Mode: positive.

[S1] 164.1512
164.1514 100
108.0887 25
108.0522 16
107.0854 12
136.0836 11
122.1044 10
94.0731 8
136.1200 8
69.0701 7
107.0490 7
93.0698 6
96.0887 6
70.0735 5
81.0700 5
Ion formula C12H19+; adduct and structure open. What was isolated is the M+1 isotope of that ion. tR 5.5 min.

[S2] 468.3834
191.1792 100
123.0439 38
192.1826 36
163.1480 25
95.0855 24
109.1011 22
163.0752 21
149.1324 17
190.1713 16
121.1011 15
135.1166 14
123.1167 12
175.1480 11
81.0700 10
Small ions: 163.1480 C12H19+, 149.1324 C11H17+, 135.1166 C10H15+, 123.1167 C9H15+, 123.0439 C7H7O2+, 121.1011 C9H13+, 109.1011 C8H13+, 95.0855 C7H11+, 81.0700 C6H9+. tR 5.5 min.

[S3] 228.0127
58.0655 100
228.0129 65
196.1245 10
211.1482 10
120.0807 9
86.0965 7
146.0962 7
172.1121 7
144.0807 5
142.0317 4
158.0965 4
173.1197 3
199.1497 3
Unassigned. tR 5.5 min.

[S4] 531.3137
163.1482 100 C12H19+
149.1325 41 C11H17+
95.0856 20 C7H11+
109.1013 17 C8H13+
123.0440 16 C7H7O2+
107.0855 15 C8H11+
451.3568 13 C31H47O2+ (loss of SO3)
121.1012 13 C9H13+
81.0701 12 C6H9+
135.1168 12 C10H15+
191.1795 10 C14H23+
123.1168 10 C9H15+
93.0699 7 C7H9+
177.1638 7 C13H21+
Tentative composition C31H47O5S+. Likely class: Prenol lipids. tR 5.4 min.

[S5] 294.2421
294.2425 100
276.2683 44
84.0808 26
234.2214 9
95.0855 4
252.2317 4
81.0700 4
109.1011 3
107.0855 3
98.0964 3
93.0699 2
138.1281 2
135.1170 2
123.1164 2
Tentative composition C18H32NO2+. tR 5.6 min.

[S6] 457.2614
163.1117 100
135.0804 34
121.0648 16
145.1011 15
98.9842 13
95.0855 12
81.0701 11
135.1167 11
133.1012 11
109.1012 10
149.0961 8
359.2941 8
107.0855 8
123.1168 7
Small ions: 163.1117 C11H15O+, 149.0961 C10H13O+, 145.1011 C11H13+, 135.1167 C10H15+, 135.0804 C9H11O+, 133.1012 C10H13+, 123.1168 C9H15+, 121.0648 C8H9O+, 109.1012 C8H13+, 107.0855 C8H11+, 95.0855 C7H11+, 81.0701 C6H9+. Formula candidates: C24H41O6S+ (87% of fragment height). tR 5.3 min.

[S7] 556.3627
210.0396 100 C9H8NO5+
191.1793 17 C14H23+
164.0342 12 C8H6NO3+
163.1481 8 C12H19+
538.3521 6 C33H48NO5+ (loss of H2O)
95.0855 6 C7H11+
149.1325 5 C11H17+
109.1012 4 C8H13+
135.1167 4
Tentative composition C33H50NO6+. This scan alone may not settle the call. tR 5.3 min.

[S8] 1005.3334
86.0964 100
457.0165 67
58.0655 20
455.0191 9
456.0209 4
Small ions: 86.0964 C5H12N+, 58.0655 C3H8N+. Often a marker: 86.0964 (leucine or isoleucine immonium); isomers are possible. tR 5.6 min.

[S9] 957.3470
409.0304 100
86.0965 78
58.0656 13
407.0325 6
Small ions: 86.0965 C5H12N+, 58.0656 C3H8N+. Often a marker: 86.0965 (leucine or isoleucine immonium); isomers are possible. tR 5.5 min.

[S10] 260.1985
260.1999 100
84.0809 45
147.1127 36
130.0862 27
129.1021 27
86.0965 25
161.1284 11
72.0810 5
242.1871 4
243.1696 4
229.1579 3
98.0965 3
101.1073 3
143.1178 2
Small ions: 161.1284 C7H17N2O2+, 147.1127 C6H15N2O2+, 143.1178 C7H15N2O+, 130.0862 C6H12NO2+, 129.1021 C6H13N2O+, 101.1073 C5H13N2+, 98.0965 C6H12N+, 86.0965 C5H12N+, 84.0809 C5H10N+, 72.0810 C4H10N+. Often a marker: 86.0965 (leucine or isoleucine immonium), 84.0809 (lysine or pipecolate immonium); isomers are possible. tR 5.2 min.

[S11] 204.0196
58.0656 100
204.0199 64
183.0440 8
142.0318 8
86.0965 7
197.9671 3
Unknown. tR 5.5 min.

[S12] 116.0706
70.0654 100 C4H8N+ (loss of CH2O2)
74.9378 25
116.0705 24 C5H10NO2+ (precursor)
92.9481 21
56.9653 8
110.9587 5
[M+H]+ of C5H9NO2; probably Proline, O=C(O)C1CCCN1 or a near isomer. tR 5.3 min.
Structure candidates for C5H9NO2 [M+H]+, most likely first: 0.48 Proline, O=C(O)C1CCCN1; 0.52 something else

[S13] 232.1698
232.1695 100 C15H22NO+ (precursor)
119.0855 29 C9H11+ (loss of C6H11NO)
126.0913 15 C7H12NO+ (loss of C8H10)
98.0601 15 C5H8NO+ (loss of C10H14)
129.0280 9
70.0655 8 C4H8N+ (loss of C11H14O)
86.0602 8 C4H8NO+ (loss of C11H14)
215.1140 4
188.1015 3
158.0928 3
60.0813 3 C3H10N+ (loss of C12H12O)
84.0810 3 C5H10N+ (loss of C10H12O)
173.0923 2
175.1186 2
Likely formula C15H21NO ([M+H]+, ion C15H22NO+). Likely class: Benzene and substituted derivatives. tR 5.2 min.

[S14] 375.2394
161.0597 100 C10H9O2+
375.2378 60 C20H31N4O3+ (precursor)
274.1549 15 C15H20N3O2+ (loss of C5H11NO)
114.1026 15 C5H12N3+
129.1022 14 C6H13N2O+
231.1499 9 C14H19N2O+ (loss of C6H12N2O2)
84.0809 9 C5H10N+
115.0867 8 C5H11N2O+
249.1595 7 C14H21N2O2+ (loss of C6H10N2O)
232.1330 6 C14H18NO2+ (loss of C6H13N3O)
70.0655 5 C4H8N+
72.0810 5 C4H10N+
86.0967 5 C5H12N+
175.1188 5 C6H15N4O2+
Likely formula C20H30N4O3 ([M+H]+, ion C20H31N4O3+). Likely class: Cinnamic acids and derivatives. tR 5.2 min.
Structure candidates for C20H30N4O3 [M+H]+, most likely first: 0.12 COc1ccc(C=CC(=O)NCCCCNC(=N)NCC2OC2(C)C)cc1 (in silico); 0.03 COc1ccc(C=CC(=O)NCCCCNC(=N)NCC=C(C)CO)cc1 (in silico); 0.85 something else

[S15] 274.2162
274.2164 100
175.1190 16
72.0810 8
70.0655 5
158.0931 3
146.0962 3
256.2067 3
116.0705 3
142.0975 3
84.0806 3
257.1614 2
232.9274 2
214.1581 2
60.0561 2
Tentative composition C18H28NO+. tR 5.2 min.

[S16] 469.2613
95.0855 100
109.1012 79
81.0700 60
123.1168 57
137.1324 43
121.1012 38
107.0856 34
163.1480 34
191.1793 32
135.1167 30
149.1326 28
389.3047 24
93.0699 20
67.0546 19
Losses from the precursor: SO3 to 389.3047. Formula candidates: C25H41O6S+ (97% of fragment height). Assuming C25H41O6S+: fragments: 389.3047 C25H41O3+, 191.1793 C14H23+, 163.1480 C12H19+, 149.1326 C11H17+, 137.1324 C10H17+, 135.1167 C10H15+, 123.1168 C9H15+, 121.1012 C9H13+, 109.1012 C8H13+, 107.0856 C8H11+, 95.0855 C7H11+, 93.0699 C7H9+, 81.0700 C6H9+, 67.0546 C5H7+. tR 5.3 min.

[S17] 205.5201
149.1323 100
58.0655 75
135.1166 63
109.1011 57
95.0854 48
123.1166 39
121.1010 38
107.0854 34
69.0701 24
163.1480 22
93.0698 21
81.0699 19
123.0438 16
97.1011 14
No annotation. tR 5.6 min.

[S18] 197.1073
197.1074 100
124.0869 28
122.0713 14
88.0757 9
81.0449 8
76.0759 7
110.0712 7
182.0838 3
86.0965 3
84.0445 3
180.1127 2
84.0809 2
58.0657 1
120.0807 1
Tentative composition C13H13N2+. This spectrum alone may not be enough to confirm it. tR 5.2 min.

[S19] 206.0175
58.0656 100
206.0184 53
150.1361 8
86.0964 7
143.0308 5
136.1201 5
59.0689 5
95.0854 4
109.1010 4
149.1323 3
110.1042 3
Unknown. tR 5.5 min.

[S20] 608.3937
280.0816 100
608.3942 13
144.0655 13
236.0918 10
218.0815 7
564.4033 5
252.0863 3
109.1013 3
Formula candidates: C37H54NO6+ (100% of fragment height). Assuming C37H54NO6+: fragments: 564.4033 C36H54NO4+, 280.0816 C13H14NO6+, 236.0918 C12H14NO4+, 218.0815 C12H12NO3+, 144.0655 C6H10NO3+. tR 5.4 min.

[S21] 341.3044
123.0440 100
95.0855 72 C7H11+
163.1481 45 C12H19+ (loss of C9H22O3)
109.1012 39 C8H13+
107.0855 29 C8H11+
149.1325 27 C11H17+ (loss of C10H24O3)
81.0700 25 C6H9+
121.1012 24 C9H13+
163.0753 21
135.1167 19 C10H15+
123.1168 17 C9H15+
57.0704 17 C4H9+
71.0858 14 C5H11+
149.0597 14
Likely formula C21H40O3 ([M+H]+, ion C21H41O3+). tR 5.6 min.

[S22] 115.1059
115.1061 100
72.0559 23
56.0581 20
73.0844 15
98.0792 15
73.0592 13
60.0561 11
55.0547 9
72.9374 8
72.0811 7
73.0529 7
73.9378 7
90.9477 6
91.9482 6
Ion formula C5H12N3+; adduct and structure open. What was isolated is the M+1 isotope of that ion. tR 5.2 min.

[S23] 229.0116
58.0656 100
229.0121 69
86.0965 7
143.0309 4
Unassigned. tR 5.5 min.

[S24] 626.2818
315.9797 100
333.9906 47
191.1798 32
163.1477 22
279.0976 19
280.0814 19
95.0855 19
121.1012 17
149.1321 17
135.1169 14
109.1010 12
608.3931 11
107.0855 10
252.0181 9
Small ions: 163.1477 C12H19+, 149.1321 C11H17+, 135.1169 C10H15+, 121.1012 C9H13+, 109.1010 C8H13+, 107.0855 C8H11+, 95.0855 C7H11+. tR 5.3 min.

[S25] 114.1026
114.1025 100 C5H12N3+ (precursor)
72.9373 33
72.0559 26
72.0810 19 C4H10N+ (loss of CH2N2)
55.0547 17 C4H7+ (loss of CH5N3)
97.0760 15 C5H9N2+ (loss of NH3)
60.0560 10
90.9476 10
80.0496 2
56.0499 2 C3H6N+ (loss of C2H6N2)
71.0294 1
55.0296 1
108.9582 1
Likely formula C5H11N3 ([M+H]+, ion C5H12N3+). tR 5.2 min.

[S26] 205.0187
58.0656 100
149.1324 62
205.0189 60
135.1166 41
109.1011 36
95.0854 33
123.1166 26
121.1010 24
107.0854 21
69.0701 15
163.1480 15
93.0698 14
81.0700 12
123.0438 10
Small ions: 69.0701 C5H9+. tR 5.5 min.

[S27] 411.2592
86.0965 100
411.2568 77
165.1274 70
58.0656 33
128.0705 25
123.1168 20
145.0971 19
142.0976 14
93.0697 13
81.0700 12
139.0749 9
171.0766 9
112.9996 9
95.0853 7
Small ions: 171.0766 C7H11N2O3+, 165.1274 C11H17O+, 145.0971 C6H13N2O2+, 142.0976 C6H12N3O+, 128.0705 C6H10NO2+, 123.1168 C9H15+, 95.0853 C7H11+, 93.0697 C7H9+, 86.0965 C5H12N+, 81.0700 C6H9+, 58.0656 C3H8N+. Often a marker: 86.0965 (leucine or isoleucine immonium); isomers are possible. Formula candidates: C20H35N4O5+ (96% of fragment height). tR 5.6 min.

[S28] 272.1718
272.1714 100 C11H22N5O3+ (precursor)
70.0654 70 C4H8N+
175.1189 37 C6H15N4O2+ (loss of C5H7NO)
254.1903 28
116.0705 23 C5H10NO2+ (loss of C6H12N4O)
172.1121 19
213.1232 17 C10H17N2O3+ (loss of CH5N3)
60.0561 13
255.1454 12 C11H19N4O3+ (loss of NH3)
112.0869 12 C5H10N3+ (loss of C6H12N2O3)
212.1433 10
158.0940 9
254.1612 8 C11H20N5O2+ (loss of H2O)
157.1084 7 C6H13N4O+ (loss of C5H9NO2)
[M+H]+ of C11H21N5O3; probably Prolylarginine, N=C(N)NCCCC(NC(=O)C1CCCN1)C(=O)O or a near isomer. tR 5.2 min.
Structure candidates for C11H21N5O3 [M+H]+, most likely first: 0.26 NC(N)=NCCCC(N)C(=O)N1CCCC1C(=O)O; 0.11 Prolylarginine, N=C(N)NCCCC(NC(=O)C1CCCN1)C(=O)O; 0.63 something else

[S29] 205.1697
205.1699 100 C13H21N2+ (precursor)
149.1325 12 C11H17+ (loss of C2H4N2)
135.1167 8 C10H15+ (loss of C3H6N2)
109.1012 7 C8H13+ (loss of C5H8N2)
95.0855 6 C7H11+ (loss of C6H10N2)
123.1168 5 C9H15+ (loss of C4H6N2)
121.1011 5 C9H13+ (loss of C4H8N2)
107.0855 4 C8H11+ (loss of C5H10N2)
149.1073 3 C9H13N2+ (loss of C4H8)
163.1480 3 C12H19+ (loss of CH2N2)
93.0699 3 C7H9+ (loss of C6H12N2)
69.0702 3 C5H9+ (loss of C8H12N2)
190.1462 3 C12H18N2+•
175.1229 2 C11H15N2+ (loss of C2H6)
Tentative composition C13H21N2+. tR 5.4 min.

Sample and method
Source given for the study: environmental samples
Instrument: Q Exactive
Preparation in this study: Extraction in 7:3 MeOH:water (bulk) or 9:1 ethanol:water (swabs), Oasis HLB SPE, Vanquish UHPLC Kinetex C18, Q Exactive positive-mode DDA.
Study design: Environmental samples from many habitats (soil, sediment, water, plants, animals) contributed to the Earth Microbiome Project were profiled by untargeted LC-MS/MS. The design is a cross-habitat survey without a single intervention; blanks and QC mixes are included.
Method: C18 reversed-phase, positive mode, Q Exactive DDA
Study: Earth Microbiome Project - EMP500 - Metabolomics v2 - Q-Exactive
